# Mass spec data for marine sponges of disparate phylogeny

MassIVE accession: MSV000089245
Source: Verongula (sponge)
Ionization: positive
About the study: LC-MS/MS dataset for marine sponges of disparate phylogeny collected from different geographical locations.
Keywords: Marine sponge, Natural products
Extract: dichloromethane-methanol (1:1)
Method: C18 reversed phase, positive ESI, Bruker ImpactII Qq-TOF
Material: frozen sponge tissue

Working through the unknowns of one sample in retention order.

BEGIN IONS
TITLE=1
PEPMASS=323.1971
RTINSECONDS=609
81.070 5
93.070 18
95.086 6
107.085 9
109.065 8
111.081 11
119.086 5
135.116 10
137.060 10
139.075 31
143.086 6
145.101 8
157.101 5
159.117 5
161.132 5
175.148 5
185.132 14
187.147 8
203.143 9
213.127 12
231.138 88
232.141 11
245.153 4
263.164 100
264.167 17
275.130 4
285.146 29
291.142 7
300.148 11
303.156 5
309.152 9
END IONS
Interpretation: Ion formula probably C20H28NaO2+. Another ion of the same compound would help confirm this. (p = 0.63).
Assigned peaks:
- 245.153 C16H21O2+
- 231.138 C15H19O2+
- 213.127 C15H17O+
- 203.143 C14H19O+
- 185.132 C14H17+
- 175.148 C13H19+
- 161.132 C12H17+
- 159.117 C12H15+
- 157.101 C12H13+
- 145.101 C11H13+
- 143.086 C11H11+
- 139.075 C8H11O2+
- 137.060 C8H9O2+
- 135.116 C10H15+
- 119.086 C9H11+
- 111.081 C7H11O+
- 109.065 C7H9O+
- 107.085 C8H11+
- 95.086 C7H11+
- 93.070 C7H9+
- 81.070 C6H9+

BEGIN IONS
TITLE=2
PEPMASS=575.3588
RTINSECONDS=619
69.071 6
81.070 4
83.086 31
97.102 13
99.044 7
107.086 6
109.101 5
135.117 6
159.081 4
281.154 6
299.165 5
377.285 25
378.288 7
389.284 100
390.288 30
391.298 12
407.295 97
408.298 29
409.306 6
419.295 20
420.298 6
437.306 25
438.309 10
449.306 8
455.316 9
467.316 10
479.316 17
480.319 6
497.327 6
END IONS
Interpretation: The ion is C33H51O8+. (p = 0.98).
Assigned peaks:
- 497.327 C31H45O5+
- 479.316 C31H43O4+
- 467.316 C30H43O4+
- 455.316 C29H43O4+
- 449.306 C30H41O3+
- 437.306 C29H41O3+
- 407.295 C28H39O2+
- 377.285 C27H37O+
- 299.165 C19H23O3+
- 281.154 C19H21O2+
- 159.081 C11H11O+
- 135.117 C10H15+
- 109.101 C8H13+
- 107.086 C8H11+
- 99.044 C5H7O2+
- 97.102 C7H13+
- 83.086 C6H11+
- 81.070 C6H9+
- 69.071 C5H9+

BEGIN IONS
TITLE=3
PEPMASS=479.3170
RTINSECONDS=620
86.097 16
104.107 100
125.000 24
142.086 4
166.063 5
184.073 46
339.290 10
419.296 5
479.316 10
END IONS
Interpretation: Fragments with one fitting formula: 104.107 C5H14NO+, 86.097 C5H12N+.

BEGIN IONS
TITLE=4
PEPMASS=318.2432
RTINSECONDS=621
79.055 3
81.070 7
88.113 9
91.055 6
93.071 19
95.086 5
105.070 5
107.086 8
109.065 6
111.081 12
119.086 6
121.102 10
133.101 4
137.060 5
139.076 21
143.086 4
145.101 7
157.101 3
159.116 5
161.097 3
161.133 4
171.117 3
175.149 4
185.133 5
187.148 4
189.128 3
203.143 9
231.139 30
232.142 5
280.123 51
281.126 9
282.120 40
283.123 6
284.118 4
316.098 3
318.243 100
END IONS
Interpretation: Ion formula probably C20H32NO2+. (p = 0.53).
Assigned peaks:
- 318.243 C20H32NO2+ (precursor)
- 231.139 C15H19O2+
- 203.143 C14H19O+
- 189.128 C13H17O+
- 187.148 C14H19+
- 185.133 C14H17+
- 175.149 C13H19+
- 171.117 C13H15+
- 161.133 C12H17+
- 161.097 C11H13O+
- 159.116 C12H15+
- 157.101 C12H13+
- 145.101 C11H13+
- 143.086 C11H11+
- 139.076 C8H11O2+
- 137.060 C8H9O2+
- 133.101 C10H13+
- 121.102 C9H13+
- 119.086 C9H11+
- 111.081 C7H11O+
- 109.065 C7H9O+
- 107.086 C8H11+
- 105.070 C8H9+
- 95.086 C7H11+
- 93.071 C7H9+
- 91.055 C7H7+
- 88.113 C5H14N+
- 81.070 C6H9+
- 79.055 C6H7+

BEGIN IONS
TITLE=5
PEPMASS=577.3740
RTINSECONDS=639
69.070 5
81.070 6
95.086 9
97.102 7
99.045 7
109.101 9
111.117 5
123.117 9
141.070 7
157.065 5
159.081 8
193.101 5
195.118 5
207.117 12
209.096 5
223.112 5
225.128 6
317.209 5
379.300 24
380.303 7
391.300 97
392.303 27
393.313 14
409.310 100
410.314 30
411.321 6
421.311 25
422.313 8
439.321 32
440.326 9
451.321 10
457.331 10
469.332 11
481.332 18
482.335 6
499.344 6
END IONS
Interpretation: Ion C33H53O8+, likely [M+H]+ of C33H52O8; structure open. Likely class: Steroids and steroid derivatives. (p = 0.78).
Assigned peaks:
- 499.344 C31H47O5+
- 481.332 C31H45O4+
- 469.332 C30H45O4+
- 457.331 C29H45O4+
- 451.321 C30H43O3+
- 439.321 C29H43O3+
- 409.310 C28H41O2+
- 379.300 C27H39O+
- 225.128 C16H17O+
- 223.112 C16H15O+
- 209.096 C15H13O+
- 207.117 C16H15+
- 195.118 C15H15+
- 193.101 C15H13+
- 159.081 C11H11O+
- 157.065 C11H9O+
- 141.070 C11H9+
- 123.117 C9H15+
- 111.117 C8H15+
- 109.101 C8H13+
- 99.045 C5H7O2+
- 97.102 C7H13+
- 95.086 C7H11+
- 81.070 C6H9+
- 69.070 C5H9+

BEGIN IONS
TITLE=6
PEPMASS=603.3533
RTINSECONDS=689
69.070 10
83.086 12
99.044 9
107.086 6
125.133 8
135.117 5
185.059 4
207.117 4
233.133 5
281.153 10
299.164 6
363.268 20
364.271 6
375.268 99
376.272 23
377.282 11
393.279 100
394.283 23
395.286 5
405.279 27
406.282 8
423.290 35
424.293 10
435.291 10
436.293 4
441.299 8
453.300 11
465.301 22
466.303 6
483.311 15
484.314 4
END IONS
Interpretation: Ion C34H51O9+, likely [M+H]+ of C34H50O9; structure open. (p = 0.79).
Assigned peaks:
- 483.311 C30H43O5+
- 465.301 C30H41O4+
- 453.300 C29H41O4+
- 441.299 C28H41O4+
- 435.291 C29H39O3+
- 423.290 C28H39O3+
- 405.279 C28H37O2+
- 393.279 C27H37O2+
- 375.268 C27H35O+
- 363.268 C26H35O+
- 299.164 C19H23O3+
- 233.133 C18H17+
- 207.117 C16H15+
- 135.117 C10H15+
- 125.133 C9H17+
- 107.086 C8H11+
- 99.044 C5H7O2+
- 83.086 C6H11+
- 69.070 C5H9+

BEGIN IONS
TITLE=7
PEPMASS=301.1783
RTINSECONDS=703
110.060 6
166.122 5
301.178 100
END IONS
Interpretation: Ion formula probably C17H26NaO3+. Another ion of the same compound would help confirm this.

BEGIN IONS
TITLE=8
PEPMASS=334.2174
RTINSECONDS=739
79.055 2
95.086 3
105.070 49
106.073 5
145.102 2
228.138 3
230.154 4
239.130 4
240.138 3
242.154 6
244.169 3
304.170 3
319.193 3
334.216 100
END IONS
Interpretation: Tentatively C=C1CCCC2(C)C=C3C(=C(C)C(=O)N3CCc3ccccc3)CC12 (C23H27NO, [M+H]+). (p = 0.61).
Possible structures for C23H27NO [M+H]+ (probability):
- 0.61 C=C1CCCC2(C)C=C3C(=C(C)C(=O)N3CCc3ccccc3)CC12
- 0.39 none of these
Assigned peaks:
- 334.216 C23H28NO+ (precursor)
- 304.170 C21H22NO+
- 244.169 C16H22NO+
- 242.154 C16H20NO+
- 240.138 C16H18NO+
- 230.154 C15H20NO+
- 228.138 C15H18NO+
- 145.102 C11H13+
- 105.070 C8H9+
- 95.086 C7H11+
- 79.055 C6H7+

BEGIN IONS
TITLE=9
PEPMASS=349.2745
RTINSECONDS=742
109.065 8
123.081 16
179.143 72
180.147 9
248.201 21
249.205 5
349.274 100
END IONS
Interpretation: [M+H]+ of C22H36O3; a weak lead is 12,15-Epoxy-13,14-dimethyleicosa-10,12,14-trienoic acid, CCCCCc1oc(C=CCCCCCCCCC(=O)O)c(C)c1C or something close to it. (p = 0.51).
Possible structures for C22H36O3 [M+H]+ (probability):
- 0.31 12,15-Epoxy-13,14-dimethyleicosa-10,12,14-trienoic acid, CCCCCc1oc(C=CCCCCCCCCC(=O)O)c(C)c1C
- 0.04 10-(4-octylfuran-3-yl)dec-8-enoic acid, CCCCCCCCc1cocc1CC=CCCCCCCC(=O)O
- 0.65 none of these
Assigned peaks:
- 349.274 C22H37O3+ (precursor)
- 179.143 C12H19O+
- 123.081 C8H11O+
- 109.065 C7H9O+

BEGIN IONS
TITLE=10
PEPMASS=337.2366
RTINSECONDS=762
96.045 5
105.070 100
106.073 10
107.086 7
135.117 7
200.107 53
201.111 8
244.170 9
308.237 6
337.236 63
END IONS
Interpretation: Ion C23H30NO+, likely [M+H]+ of C23H29NO; structure open. The selected precursor is its M+1 isotope peak. (p = 0.82)

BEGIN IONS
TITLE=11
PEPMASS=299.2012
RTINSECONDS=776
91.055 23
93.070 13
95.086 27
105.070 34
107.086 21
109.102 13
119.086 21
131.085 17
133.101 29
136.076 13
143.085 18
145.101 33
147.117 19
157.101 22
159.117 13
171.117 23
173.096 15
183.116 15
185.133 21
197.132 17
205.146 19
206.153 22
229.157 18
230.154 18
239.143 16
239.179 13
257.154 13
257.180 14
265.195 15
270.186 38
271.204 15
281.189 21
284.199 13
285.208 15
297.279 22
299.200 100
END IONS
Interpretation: The ion is C20H27O2+. (p = 0.99).
Assigned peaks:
- 299.200 C20H27O2+ (precursor)
- 281.189 C20H25O+
- 257.154 C17H21O2+
- 239.143 C17H19O+
- 197.132 C15H17+
- 185.133 C14H17+
- 173.096 C12H13O+
- 171.117 C13H15+
- 159.117 C12H15+
- 157.101 C12H13+
- 147.117 C11H15+
- 145.101 C11H13+
- 143.085 C11H11+
- 133.101 C10H13+
- 131.085 C10H11+
- 119.086 C9H11+
- 109.102 C8H13+
- 107.086 C8H11+
- 105.070 C8H9+
- 95.086 C7H11+
- 93.070 C7H9+
- 91.055 C7H7+

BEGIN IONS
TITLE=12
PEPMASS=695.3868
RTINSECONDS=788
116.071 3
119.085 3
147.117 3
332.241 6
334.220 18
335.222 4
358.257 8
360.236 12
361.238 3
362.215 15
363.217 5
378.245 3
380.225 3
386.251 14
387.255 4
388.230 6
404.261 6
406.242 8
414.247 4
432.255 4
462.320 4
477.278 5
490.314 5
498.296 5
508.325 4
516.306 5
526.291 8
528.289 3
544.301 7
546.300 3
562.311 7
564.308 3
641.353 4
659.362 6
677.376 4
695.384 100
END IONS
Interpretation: Precursor loses H2O to 677.376. Fragments with one fitting formula: 147.117 C11H15+, 116.071 C5H10NO2+.

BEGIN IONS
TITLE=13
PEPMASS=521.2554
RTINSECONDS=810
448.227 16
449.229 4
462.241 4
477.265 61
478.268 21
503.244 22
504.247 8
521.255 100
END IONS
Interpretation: Ion C32H33N4O3+, likely [M+H]+ of C32H32N4O3; structure open. (p = 0.72).
Assigned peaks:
- 521.255 C32H33N4O3+ (precursor)
- 503.244 C32H31N4O2+
- 477.265 C31H33N4O+

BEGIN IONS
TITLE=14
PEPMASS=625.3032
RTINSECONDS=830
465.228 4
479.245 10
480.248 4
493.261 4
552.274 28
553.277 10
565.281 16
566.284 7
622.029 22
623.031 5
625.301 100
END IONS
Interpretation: Precursor loses C2H4O2 to 565.281, C5H8O4 to 493.261, C6H10O4 to 479.245.

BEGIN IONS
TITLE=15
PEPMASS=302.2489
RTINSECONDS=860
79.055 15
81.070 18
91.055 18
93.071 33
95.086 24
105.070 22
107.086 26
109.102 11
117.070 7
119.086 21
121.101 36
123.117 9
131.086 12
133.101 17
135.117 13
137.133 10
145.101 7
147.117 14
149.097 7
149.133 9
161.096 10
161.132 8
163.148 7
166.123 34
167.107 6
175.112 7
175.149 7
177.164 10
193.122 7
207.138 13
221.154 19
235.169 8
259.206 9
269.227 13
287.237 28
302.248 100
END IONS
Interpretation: Ion formula probably C20H32NO+. (p = 0.53).
Assigned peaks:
- 302.248 C20H32NO+ (precursor)
- 259.206 C18H27O+
- 177.164 C13H21+
- 175.149 C13H19+
- 175.112 C12H15O+
- 166.123 C10H16NO+
- 163.148 C12H19+
- 161.132 C12H17+
- 161.096 C11H13O+
- 149.133 C11H17+
- 149.097 C10H13O+
- 147.117 C11H15+
- 145.101 C11H13+
- 137.133 C10H17+
- 135.117 C10H15+
- 133.101 C10H13+
- 131.086 C10H11+
- 123.117 C9H15+
- 121.101 C9H13+
- 119.086 C9H11+
- 117.070 C9H9+
- 109.102 C8H13+
- 107.086 C8H11+
- 105.070 C8H9+
- 95.086 C7H11+
- 93.071 C7H9+
- 91.055 C7H7+
- 81.070 C6H9+
- 79.055 C6H7+
